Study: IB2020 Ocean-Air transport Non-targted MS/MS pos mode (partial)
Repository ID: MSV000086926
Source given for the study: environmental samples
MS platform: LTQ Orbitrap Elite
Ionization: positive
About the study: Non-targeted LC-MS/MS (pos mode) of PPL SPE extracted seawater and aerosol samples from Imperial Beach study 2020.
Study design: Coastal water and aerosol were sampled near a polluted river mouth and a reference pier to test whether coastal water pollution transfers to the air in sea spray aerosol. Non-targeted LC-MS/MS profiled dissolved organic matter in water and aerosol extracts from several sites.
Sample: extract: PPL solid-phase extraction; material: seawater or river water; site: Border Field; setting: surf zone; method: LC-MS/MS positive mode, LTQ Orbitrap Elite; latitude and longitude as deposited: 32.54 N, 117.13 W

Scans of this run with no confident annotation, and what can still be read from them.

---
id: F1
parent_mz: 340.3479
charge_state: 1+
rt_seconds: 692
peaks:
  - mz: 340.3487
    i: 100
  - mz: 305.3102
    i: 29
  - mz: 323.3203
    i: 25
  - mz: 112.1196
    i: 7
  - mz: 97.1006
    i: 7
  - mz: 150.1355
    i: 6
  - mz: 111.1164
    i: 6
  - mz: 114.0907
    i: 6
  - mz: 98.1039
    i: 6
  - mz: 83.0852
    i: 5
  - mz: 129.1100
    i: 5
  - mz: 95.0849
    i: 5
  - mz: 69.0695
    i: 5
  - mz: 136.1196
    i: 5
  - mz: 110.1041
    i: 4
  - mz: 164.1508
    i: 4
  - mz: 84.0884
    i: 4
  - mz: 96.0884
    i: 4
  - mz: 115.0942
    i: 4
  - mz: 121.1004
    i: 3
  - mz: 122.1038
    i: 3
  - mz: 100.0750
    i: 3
Precursor loses NH3 to 323.3203, H2O + NH3 to 305.3102. By mass alone: 121.1004 C9H13+, 114.0907 C6H12NO+, 111.1164 C8H15+, 100.0750 C5H10NO+, 97.1006 C7H13+, 95.0849 C7H11+, 83.0852 C6H11+, 69.0695 C5H9+. No formula scored well. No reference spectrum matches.

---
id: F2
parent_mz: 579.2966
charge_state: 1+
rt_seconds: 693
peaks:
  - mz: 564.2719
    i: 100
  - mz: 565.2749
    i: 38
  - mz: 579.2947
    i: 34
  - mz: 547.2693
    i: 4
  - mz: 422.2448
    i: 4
Likely formula C35H38N4O4 ([M+H]+, ion C35H39N4O4+).
Fragment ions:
  579.2947 C35H39N4O4+ (precursor)
  564.2719 C34H36N4O4+•
  547.2693 C34H35N4O3+
Structure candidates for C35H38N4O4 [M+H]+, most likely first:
  CCC1=C(C)C2=NC1=CC1=C(C)C3=C(O)CC(=C4NC(=C(C)C5=NC(=C2)C(C(C)=O)=C5C)C(C)C4CCC(=O)OC)C3=N1, p=14%
  CCC(O)=C1C2=NC(=C1C)C=C1NC(=C3CC(=O)C4=C(C)C(=CC5=NC(=C2)C(C)=C5CC)N=C34)C(CCC(=O)OC)C1C, p=9%
  other, p=77%

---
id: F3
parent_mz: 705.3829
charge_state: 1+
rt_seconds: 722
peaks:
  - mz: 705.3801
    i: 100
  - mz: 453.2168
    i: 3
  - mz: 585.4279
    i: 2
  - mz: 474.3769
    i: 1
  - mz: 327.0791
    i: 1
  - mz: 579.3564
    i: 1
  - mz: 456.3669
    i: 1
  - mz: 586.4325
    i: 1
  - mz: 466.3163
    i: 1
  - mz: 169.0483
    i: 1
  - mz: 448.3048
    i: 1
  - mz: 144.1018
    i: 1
Best ion formula, uncertain: C36H58NaO12+. This scan alone may not settle the call.

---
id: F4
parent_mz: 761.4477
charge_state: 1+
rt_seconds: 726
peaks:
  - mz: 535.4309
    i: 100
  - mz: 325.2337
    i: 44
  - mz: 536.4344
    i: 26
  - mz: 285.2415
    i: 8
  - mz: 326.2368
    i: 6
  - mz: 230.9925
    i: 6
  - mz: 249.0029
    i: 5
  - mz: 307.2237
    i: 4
A weak lead: SQDG 28:0, C37H70O12S, [M+Na]+.
Fragment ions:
  325.2337 C17H34NaO4+
  307.2237 C17H32NaO3+
  285.2415 C17H33O3+

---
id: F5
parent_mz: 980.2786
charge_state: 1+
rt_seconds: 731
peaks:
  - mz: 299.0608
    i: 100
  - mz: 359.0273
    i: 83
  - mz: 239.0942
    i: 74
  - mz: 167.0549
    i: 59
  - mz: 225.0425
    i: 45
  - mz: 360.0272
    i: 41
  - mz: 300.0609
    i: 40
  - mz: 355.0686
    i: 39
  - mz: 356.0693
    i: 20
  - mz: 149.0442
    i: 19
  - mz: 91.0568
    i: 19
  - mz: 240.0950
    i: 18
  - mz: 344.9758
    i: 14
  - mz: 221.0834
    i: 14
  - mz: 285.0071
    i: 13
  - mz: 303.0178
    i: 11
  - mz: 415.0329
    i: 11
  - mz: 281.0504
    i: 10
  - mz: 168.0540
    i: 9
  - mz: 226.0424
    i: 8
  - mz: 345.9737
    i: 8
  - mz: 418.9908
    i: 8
Likely siloxane background ion.

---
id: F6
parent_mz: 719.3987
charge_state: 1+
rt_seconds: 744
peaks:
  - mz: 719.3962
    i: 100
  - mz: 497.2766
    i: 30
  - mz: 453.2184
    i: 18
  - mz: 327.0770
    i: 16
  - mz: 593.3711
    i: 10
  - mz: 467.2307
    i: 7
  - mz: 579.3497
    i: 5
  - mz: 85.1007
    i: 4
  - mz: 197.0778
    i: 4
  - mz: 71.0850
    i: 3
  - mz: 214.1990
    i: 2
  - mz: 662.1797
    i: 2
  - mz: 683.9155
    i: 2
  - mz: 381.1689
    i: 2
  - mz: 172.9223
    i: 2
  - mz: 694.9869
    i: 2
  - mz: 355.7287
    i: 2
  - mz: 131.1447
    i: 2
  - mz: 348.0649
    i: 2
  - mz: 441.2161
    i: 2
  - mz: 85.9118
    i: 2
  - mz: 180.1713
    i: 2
By mass alone: 85.1007 C6H13+, 71.0850 C5H11+. No formula scored well. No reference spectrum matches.

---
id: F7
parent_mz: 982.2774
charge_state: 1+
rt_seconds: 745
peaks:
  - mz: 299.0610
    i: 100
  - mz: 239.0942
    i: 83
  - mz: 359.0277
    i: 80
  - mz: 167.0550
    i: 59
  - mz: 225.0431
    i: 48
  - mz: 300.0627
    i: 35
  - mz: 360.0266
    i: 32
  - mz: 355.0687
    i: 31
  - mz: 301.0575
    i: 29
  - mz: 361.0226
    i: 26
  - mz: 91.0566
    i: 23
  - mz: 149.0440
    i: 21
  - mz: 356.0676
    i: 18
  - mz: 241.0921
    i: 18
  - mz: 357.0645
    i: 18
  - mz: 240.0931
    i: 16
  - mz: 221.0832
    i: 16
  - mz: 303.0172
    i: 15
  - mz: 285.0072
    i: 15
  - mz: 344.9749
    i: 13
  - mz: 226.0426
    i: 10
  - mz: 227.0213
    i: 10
Likely siloxane background ion.

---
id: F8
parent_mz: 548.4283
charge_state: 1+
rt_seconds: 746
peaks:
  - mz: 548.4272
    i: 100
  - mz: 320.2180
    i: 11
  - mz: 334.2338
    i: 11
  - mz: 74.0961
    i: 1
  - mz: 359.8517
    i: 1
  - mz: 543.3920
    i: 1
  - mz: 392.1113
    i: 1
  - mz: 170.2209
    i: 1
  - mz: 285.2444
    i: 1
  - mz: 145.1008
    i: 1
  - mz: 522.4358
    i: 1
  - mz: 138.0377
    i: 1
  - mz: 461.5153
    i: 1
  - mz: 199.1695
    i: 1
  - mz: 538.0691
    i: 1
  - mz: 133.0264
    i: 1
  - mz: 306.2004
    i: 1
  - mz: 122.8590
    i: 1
Likely formula C31H59NO5 ([M+Na]+, ion C31H59NNaO5+). This scan alone may not settle the call.
Fragment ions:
  548.4272 C31H59NNaO5+ (precursor)
  334.2338 C18H33NNaO3+
  320.2180 C17H31NNaO3+
  199.1695 C12H23O2+
  145.1008 C11H13+
  133.0264 C6H6NaO2+
  74.0961 C4H12N+
Structure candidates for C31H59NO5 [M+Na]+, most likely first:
  2-(8-tetradecanoyloxypentadecanoylamino)acetic acid, CCCCCCCCCCCCCC(=O)OC(CCCCCCC)CCCCCCC(=O)NCC(=O)O, p=8%
  2-(8-tridecanoyloxyhexadecanoylamino)acetic acid, CCCCCCCCCCCCC(=O)OC(CCCCCCCC)CCCCCCC(=O)NCC(=O)O, p=7%
  CCCCCCCCCCCCCC(CC(=O)NCC(=O)O)OC(=O)CCCCCCCCCCCC (in silico), p=5%
  other, p=80%

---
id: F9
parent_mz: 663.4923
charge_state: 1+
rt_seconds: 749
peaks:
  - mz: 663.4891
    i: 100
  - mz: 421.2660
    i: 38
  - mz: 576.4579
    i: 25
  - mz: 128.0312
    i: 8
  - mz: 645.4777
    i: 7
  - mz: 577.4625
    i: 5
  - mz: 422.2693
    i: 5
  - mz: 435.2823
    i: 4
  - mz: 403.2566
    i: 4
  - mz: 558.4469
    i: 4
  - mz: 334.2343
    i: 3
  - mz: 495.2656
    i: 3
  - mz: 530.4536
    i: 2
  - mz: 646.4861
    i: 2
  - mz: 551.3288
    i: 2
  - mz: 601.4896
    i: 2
Tentatively Topostin D (D640), CCCCCCCCCCCCCC(CC(=O)NCC(=O)NC(CO)C(=O)O)OC(=O)CCCCCCCCCCCC(C)C or a related isomer (C36H68N2O7, [M+Na]+).
Fragment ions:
  663.4891 C36H68N2NaO7+ (precursor)
  645.4777 C36H66N2NaO6+
  601.4896 C35H66N2NaO4+
  576.4579 C33H63NNaO5+
  558.4469 C33H61NNaO4+
  435.2823 C22H40N2NaO5+
  421.2660 C21H38N2NaO5+
  403.2566 C21H36N2NaO4+
  334.2343 C18H33NNaO3+
  128.0312 C3H7NNaO3+
Structure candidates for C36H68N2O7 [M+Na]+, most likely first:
  CC(C)CCCCCCCCCCCC(=O)OC(CCCCCCCCCCC(C)C)CC(=O)NCC(=O)NC(CO)C(=O)O, p=30%
  Topostin D (D640), CCCCCCCCCCCCCC(CC(=O)NCC(=O)NC(CO)C(=O)O)OC(=O)CCCCCCCCCCCC(C)C, p=11%
  NAGlySer 15:0/16:0, CCCCCCCCCCCCCCC(=O)OC(CCCCCCCC)CCCCCCC(=O)NCC(=O)NC(CO)C(=O)O, p=4%
  CC(C)CCCCCCCCCCCC(CC(=O)NCC(=O)NC(CO)C(=O)O)OC(=O)CCCCCCCCCCC(C)C (in silico), p=3%
  other, p=52%

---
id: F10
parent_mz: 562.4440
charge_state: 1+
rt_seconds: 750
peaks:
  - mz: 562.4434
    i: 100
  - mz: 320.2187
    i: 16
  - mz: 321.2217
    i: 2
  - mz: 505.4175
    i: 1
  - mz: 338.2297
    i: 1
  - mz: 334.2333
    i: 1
Likely formula C32H61NO5 ([M+Na]+, ion C32H61NNaO5+).
Fragment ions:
  562.4434 C32H61NNaO5+ (precursor)
  338.2297 C17H33NNaO4+
  334.2333 C18H33NNaO3+
  320.2187 C17H31NNaO3+
Structure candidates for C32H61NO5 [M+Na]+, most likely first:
  CC(C)CCCCCCCCCCCC(=O)OC(CCCCCCCCCC(C)C)CC(=O)NCC(=O)O, p=30%
  2-(8-pentadecanoyloxypentadecanoylamino)acetic acid, CCCCCCCCCCCCCCC(=O)OC(CCCCCCC)CCCCCCC(=O)NCC(=O)O, p=8%
  CCCCCCCCCCCCC(CC(=O)NCC(=O)O)OC(=O)CCCCCCCCCCCC(C)C (in silico), p=4%
  CC(C)CCCCCCCCCCC(=O)OC(CCCCCCCCCCC(C)C)CC(=O)NCC(=O)O, p=3%
  other, p=55%

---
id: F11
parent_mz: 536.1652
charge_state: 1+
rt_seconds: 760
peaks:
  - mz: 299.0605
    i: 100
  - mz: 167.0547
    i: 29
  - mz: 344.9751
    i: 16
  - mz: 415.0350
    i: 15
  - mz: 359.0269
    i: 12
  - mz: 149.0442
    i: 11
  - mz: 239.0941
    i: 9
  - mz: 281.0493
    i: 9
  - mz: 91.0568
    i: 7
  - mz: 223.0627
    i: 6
Likely siloxane background ion.

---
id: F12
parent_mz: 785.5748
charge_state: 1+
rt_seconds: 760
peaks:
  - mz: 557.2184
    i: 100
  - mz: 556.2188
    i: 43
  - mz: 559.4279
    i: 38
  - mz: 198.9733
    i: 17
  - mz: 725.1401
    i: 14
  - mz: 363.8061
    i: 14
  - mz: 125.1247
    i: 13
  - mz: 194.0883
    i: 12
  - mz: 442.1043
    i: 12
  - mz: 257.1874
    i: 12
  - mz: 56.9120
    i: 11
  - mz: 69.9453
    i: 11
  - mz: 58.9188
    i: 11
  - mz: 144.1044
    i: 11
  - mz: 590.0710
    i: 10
Best ion formula, uncertain: C42H82NaO11+. Another ion of the same compound would help confirm this.

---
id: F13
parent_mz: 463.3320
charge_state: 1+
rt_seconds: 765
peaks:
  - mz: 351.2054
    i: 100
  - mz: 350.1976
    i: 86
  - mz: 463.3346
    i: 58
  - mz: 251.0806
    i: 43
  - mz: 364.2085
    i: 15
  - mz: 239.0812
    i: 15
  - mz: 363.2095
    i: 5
Ranked ion formulas (unconfirmed): C30H43N2O2+, score 0.83. Top candidate: [M+H]+ of C30H42N2O2. Under C30H43N2O2+: peaks explained: 351.2054 C22H27N2O2+, 251.0806 C15H11N2O2+, 239.0812 C14H11N2O2+. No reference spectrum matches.

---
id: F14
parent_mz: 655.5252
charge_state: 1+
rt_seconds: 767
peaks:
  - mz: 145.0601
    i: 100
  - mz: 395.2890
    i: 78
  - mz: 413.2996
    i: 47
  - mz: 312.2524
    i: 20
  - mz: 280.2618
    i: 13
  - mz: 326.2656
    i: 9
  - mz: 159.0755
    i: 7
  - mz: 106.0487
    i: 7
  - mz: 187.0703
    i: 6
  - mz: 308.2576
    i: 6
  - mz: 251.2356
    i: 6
Likely formula C37H70N2O7 ([M+H]+, ion C37H71N2O7+). Class: Carboxylic acids and derivatives.
Fragment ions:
  413.2996 C22H41N2O5+
  395.2890 C22H39N2O4+
  312.2524 C18H34NO3+
  308.2576 C19H34NO2+
  280.2618 C18H34NO+
  251.2356 C17H31O+
  187.0703 C7H11N2O4+
  159.0755 C6H11N2O3+
  145.0601 C5H9N2O3+
  106.0487 C3H8NO3+
Structure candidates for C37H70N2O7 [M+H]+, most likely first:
  CC(C)CCCCCCCCCCCC(=O)OC(CCCCCCCCCCCC(C)C)CC(=O)NCC(=O)NC(CO)C(=O)O, p=30%
  NAGlySer 15:0/17:0, CCCCCCCCCCCCCCC(=O)OC(CCCCCCCC)CCCCCCCC(=O)NCC(=O)NC(CO)C(=O)O, p=13%
  other, p=57%

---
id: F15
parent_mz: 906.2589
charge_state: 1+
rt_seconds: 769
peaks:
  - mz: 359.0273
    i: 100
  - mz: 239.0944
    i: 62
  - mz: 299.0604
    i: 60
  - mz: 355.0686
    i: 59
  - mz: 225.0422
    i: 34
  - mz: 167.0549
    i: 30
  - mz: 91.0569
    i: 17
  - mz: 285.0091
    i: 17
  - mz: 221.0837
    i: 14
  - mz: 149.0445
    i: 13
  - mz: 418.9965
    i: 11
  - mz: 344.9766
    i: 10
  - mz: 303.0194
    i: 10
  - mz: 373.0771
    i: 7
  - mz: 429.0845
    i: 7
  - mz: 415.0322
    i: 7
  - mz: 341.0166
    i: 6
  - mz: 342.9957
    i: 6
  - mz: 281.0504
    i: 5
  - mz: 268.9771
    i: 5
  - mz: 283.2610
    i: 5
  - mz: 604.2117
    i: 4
Likely siloxane background ion.

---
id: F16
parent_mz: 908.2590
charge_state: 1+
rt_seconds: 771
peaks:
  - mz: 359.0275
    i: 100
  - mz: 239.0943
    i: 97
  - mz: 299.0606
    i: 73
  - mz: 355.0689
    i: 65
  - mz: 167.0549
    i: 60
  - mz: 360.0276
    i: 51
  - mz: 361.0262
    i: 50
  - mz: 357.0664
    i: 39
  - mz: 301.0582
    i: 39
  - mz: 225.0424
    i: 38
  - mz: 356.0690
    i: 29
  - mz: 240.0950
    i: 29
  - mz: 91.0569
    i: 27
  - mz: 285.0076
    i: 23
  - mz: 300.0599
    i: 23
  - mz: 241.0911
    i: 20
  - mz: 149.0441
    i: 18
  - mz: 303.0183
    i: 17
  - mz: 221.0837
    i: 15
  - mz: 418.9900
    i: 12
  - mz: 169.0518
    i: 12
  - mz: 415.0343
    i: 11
Likely siloxane background ion.

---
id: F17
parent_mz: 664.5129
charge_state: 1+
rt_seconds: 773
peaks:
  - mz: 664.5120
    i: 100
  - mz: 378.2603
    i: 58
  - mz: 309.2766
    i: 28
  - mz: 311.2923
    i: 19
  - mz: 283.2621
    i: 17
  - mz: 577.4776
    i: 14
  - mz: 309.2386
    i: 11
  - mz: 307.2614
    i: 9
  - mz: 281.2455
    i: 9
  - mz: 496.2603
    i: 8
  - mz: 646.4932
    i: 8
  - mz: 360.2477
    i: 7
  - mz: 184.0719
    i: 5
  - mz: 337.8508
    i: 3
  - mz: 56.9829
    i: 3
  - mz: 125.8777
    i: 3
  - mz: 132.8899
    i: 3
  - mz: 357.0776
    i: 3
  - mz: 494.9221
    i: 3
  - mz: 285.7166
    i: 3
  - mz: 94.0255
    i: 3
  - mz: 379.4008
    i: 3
Likely formula C37H71NO7 ([M+Na]+, ion C37H71NNaO7+). Class: Carboxylic acids and derivatives. This scan alone may not settle the call.
Fragment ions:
  664.5120 C37H71NNaO7+ (precursor)
  577.4776 C34H66NaO5+
  378.2603 C20H37NNaO4+
  311.2923 C20H39O2+
  309.2766 C20H37O2+
  309.2386 C17H34NaO3+
  307.2614 C20H35O2+
  283.2621 C18H35O2+
  281.2455 C18H33O2+
  94.0255 C3H5NNaO+
Structure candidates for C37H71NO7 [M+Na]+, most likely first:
  CC(C)CCCCCCCCCCCC(O)CC(=O)OC(CCCCCCCCCCCC(C)C)CC(=O)NC(CO)C(=O)O (in silico), p=13%
  other, p=87%

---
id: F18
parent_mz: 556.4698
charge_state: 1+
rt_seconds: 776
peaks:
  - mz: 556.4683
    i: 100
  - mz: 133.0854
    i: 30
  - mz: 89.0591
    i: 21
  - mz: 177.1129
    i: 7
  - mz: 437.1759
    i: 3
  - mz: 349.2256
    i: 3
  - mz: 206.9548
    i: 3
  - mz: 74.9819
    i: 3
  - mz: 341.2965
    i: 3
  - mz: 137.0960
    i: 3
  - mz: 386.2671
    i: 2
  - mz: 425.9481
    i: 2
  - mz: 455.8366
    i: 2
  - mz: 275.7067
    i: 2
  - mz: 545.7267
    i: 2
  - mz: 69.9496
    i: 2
By mass alone: 137.0960 C9H13O+, 133.0854 C6H13O3+, 89.0591 C4H9O2+. No formula scored well. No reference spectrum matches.

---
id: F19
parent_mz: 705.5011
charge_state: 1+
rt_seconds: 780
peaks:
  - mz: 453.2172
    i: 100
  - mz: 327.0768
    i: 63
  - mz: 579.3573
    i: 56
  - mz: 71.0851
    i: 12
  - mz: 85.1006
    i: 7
Best ion formula, uncertain: C45H70O4P+.
Fragment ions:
  579.3573 C36H52O4P+
  453.2172 C27H34O4P+
  327.0768 C18H16O4P+
  85.1006 C6H13+
  71.0851 C5H11+
Structure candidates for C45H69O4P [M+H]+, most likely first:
  tris(2-nonylphenyl) phosphate, CCCCCCCCCc1ccccc1OP(=O)(Oc1ccccc1CCCCCCCCC)Oc1ccccc1CCCCCCCCC, p=9%
  tris[2-(7-methyloctyl)phenyl] phosphate, CC(C)CCCCCCc1ccccc1OP(=O)(Oc1ccccc1CCCCCCC(C)C)Oc1ccccc1CCCCCCC(C)C, p=7%
  tris(4-nonylphenyl) phosphate, CCCCCCCCCc1ccc(OP(=O)(Oc2ccc(CCCCCCCCC)cc2)Oc2ccc(CCCCCCCCC)cc2)cc1, p=7%
  CCCCCCC(C)(C)c1ccc(OP(=O)(Oc2ccc(C(C)(C)CCCCCC)cc2)Oc2ccc(C(C)(C)CCCCCC)cc2)cc1 (in silico), p=4%
  other, p=73%

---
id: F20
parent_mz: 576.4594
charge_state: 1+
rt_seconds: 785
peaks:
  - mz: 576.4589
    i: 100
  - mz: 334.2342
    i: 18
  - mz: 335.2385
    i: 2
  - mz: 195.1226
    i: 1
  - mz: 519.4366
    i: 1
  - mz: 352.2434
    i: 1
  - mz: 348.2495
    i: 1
[M+Na]+ of C33H63NO5; probably NAGly 15:0/16:0, CCCCCCCCCCCCCCC(=O)OC(CCCCCCCC)CCCCCCC(=O)NCC(=O)O or a near isomer.
Fragment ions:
  576.4589 C33H63NNaO5+ (precursor)
  519.4366 C31H60NaO4+
  352.2434 C18H35NNaO4+
  348.2495 C19H35NNaO3+
  334.2342 C18H33NNaO3+
  195.1226 C8H19O5+
Structure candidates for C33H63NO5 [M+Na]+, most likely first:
  Topostin B-553, CCCCCCCCCCCCCC(CC(=O)NCC(=O)O)OC(=O)CCCCCCCCCCCC(C)C, p=29%
  NAGly 15:0/16:0, CCCCCCCCCCCCCCC(=O)OC(CCCCCCCC)CCCCCCC(=O)NCC(=O)O, p=26%
  CC(C)CCCCCCCCCCCC(=O)OC(CCCCCCCCCCC(C)C)CC(=O)NCC(=O)O, p=8%
  CC(C)CCCCCCCCCCCC(CC(=O)NCC(=O)O)OC(=O)CCCCCCCCCCC(C)C, p=5%
  other, p=32%

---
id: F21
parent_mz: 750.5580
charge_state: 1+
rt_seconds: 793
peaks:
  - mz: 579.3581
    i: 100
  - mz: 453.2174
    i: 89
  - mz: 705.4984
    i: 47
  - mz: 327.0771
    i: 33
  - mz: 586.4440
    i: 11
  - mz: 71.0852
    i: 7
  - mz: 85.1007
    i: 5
Precursor loses C2H7N to 705.4984. By mass alone: 85.1007 C6H13+, 71.0852 C5H11+. No formula scored well. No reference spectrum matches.

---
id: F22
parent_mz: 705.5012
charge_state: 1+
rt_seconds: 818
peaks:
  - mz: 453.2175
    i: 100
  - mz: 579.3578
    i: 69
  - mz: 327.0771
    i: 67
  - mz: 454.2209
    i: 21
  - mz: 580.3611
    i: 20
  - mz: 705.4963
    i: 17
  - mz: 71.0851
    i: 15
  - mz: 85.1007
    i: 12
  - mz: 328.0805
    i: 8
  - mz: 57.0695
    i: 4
Likely formula C45H69O4P ([M+H]+, ion C45H70O4P+).
Fragment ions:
  705.4963 C45H70O4P+ (precursor)
  579.3578 C36H52O4P+
  453.2175 C27H34O4P+
  327.0771 C18H16O4P+
  85.1007 C6H13+
  71.0851 C5H11+
  57.0695 C4H9+
Structure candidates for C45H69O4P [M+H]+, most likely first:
  tris(4-nonylphenyl) phosphate, CCCCCCCCCc1ccc(OP(=O)(Oc2ccc(CCCCCCCCC)cc2)Oc2ccc(CCCCCCCCC)cc2)cc1, p=9%
  tris(2-nonylphenyl) phosphate, CCCCCCCCCc1ccccc1OP(=O)(Oc1ccccc1CCCCCCCCC)Oc1ccccc1CCCCCCCCC, p=8%
  tris[2-(7-methyloctyl)phenyl] phosphate, CC(C)CCCCCCc1ccccc1OP(=O)(Oc1ccccc1CCCCCCC(C)C)Oc1ccccc1CCCCCCC(C)C, p=4%
  other, p=79%
